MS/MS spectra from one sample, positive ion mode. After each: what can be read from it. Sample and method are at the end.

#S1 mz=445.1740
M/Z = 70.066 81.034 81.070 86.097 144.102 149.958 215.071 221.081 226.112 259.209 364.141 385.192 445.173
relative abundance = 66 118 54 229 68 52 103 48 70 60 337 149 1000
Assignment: Low-mass fragments fit 144.102 C7H14NO2+, 86.097 C5H12N+, 81.070 C6H9+, 81.034 C5H5O+, 70.066 C4H8N+. Often a marker: 86.097 (leucine or isoleucine immonium), 70.066 (proline immonium); isomers are possible. Retention time: 651 s.

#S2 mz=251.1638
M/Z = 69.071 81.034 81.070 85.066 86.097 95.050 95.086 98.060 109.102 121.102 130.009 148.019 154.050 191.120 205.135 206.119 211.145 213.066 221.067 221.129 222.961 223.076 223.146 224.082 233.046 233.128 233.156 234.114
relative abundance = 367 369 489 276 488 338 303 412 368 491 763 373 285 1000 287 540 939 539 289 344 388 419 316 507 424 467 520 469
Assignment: Low-mass fragments fit 121.102 C9H13+, 109.102 C8H13+, 95.086 C7H11+, 95.050 C6H7O+, 86.097 C5H12N+, 85.066 C5H9O+, 81.070 C6H9+, 81.034 C5H5O+. Often a marker: 86.097 (leucine or isoleucine immonium); isomers are possible. Retention time: 651 s.

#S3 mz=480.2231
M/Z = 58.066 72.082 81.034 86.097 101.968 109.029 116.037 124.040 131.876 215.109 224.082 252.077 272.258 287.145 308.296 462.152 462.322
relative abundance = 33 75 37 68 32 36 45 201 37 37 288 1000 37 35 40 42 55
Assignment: Low-mass fragments fit 124.040 C6H6NO2+, 86.097 C5H12N+. Retention time: 651 s.

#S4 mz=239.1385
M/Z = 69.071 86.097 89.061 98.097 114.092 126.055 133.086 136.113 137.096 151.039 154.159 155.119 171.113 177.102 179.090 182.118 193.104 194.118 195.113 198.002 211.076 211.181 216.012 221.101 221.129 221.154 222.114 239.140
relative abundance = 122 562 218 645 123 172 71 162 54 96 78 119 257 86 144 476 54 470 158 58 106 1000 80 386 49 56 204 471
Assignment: C12H19N2O3+; most likely C12H18N2O3 as [M+H]+. No structure assigned. Estimated probability 0.85. Retention time: 651 s.
Assigned peaks: 239.140 C12H19N2O3+ (precursor) | 222.114 C12H16NO3+ (NH3 lost) | 221.129 C12H17N2O2+ (H2O lost) | 195.113 C10H15N2O2+ (C2H4O lost) | 194.118 C11H16NO2+ (CH3NO lost) | 182.118 C10H16NO2+ (C2H3NO lost) | 171.113 C8H15N2O2+ (C4H4O lost) | 155.119 C8H15N2O+ (C4H4O2 lost) | 151.039 C8H7O3+ (C4H12N2 lost) | 137.096 C9H13O+ | 136.113 C9H14N+ | 126.055 C6H8NO2+ | 114.092 C6H12NO+ | 98.097 C6H12N+ | 86.097 C5H12N+ | 69.071 C5H9+

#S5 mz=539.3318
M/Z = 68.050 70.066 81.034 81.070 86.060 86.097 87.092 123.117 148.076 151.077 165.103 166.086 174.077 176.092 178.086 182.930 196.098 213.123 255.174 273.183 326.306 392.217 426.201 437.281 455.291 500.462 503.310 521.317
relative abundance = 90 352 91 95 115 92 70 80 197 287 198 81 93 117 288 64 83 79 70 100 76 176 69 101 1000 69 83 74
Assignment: Ion formula probably C28H47N2O8+. Estimated probability 0.77. Retention time: 652 s.
Assigned peaks: 455.291 C27H39N2O4+ (CH8O4 lost) | 437.281 C27H37N2O3+ | 326.306 C20H40NO2+ | 196.098 C10H14NO3+ | 178.086 C10H12NO2+ | 176.092 C7H14NO4+ | 174.077 C7H12NO4+ | 166.086 C9H12NO2+ | 165.103 C9H13N2O+ | 151.077 C9H11O2+ | 148.076 C9H10NO+ | 123.117 C9H15+ | 87.092 C4H11N2+ | 86.097 C5H12N+ | 86.060 C4H8NO+ | 81.070 C6H9+ | 81.034 C5H5O+ | 70.066 C4H8N+ | 68.050 C4H6N+

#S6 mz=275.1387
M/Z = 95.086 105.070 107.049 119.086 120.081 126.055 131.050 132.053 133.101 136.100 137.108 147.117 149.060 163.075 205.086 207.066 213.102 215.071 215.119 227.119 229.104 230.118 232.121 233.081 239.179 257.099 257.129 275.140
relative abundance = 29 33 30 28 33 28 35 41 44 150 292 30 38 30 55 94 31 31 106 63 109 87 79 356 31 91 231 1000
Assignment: Ion formula probably C15H19N2O3+. This spectrum alone may not be enough to confirm it. Estimated probability 0.57. Retention time: 652 s.
Assigned peaks: 275.140 C15H19N2O3+ (precursor) | 232.121 C13H16N2O2+• | 230.118 C14H16NO2+ (CH3NO lost) | 227.119 C14H15N2O+ (CH4O2 lost) | 215.119 C13H15N2O+ (C2H4O2 lost) | 215.071 C13H11O3+ (C2H8N2 lost) | 213.102 C13H13N2O+ (C2H6O2 lost) | 205.086 C12H13O3+ (C3H6N2 lost) | 163.075 C10H11O2+ | 149.060 C9H9O2+ | 147.117 C11H15+ | 137.108 C8H13N2+ | 136.100 C8H12N2+• | 133.101 C10H13+ | 131.050 C9H7O+ | 126.055 C6H8NO2+ | 120.081 C8H10N+ | 119.086 C9H11+ | 107.049 C7H7O+ | 105.070 C8H9+ | 95.086 C7H11+

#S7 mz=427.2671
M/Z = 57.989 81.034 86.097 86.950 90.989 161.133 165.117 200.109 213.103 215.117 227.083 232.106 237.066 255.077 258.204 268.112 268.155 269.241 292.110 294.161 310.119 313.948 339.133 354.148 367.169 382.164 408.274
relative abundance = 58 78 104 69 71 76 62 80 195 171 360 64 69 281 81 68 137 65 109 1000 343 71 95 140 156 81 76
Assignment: Low-mass fragments fit 86.097 C5H12N+, 81.034 C5H5O+. Retention time: 652 s.

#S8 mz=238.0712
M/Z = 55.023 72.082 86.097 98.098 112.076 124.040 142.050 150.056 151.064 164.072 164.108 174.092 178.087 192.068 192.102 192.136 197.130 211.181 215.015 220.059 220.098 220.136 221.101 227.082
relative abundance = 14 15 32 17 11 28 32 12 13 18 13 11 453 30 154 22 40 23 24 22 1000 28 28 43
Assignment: Ion formula probably C11H12NO5+. This scan alone may not settle the call. Retention time: 652 s.

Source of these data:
Source given for the study: cereal vinegar sediment (food)
Instrument: Q Exactive HF-X
Extract: 80% methanol
Method: positive mode, HSS T3, Q Exactive HF-X
Material: cereal vinegar sediment
Study: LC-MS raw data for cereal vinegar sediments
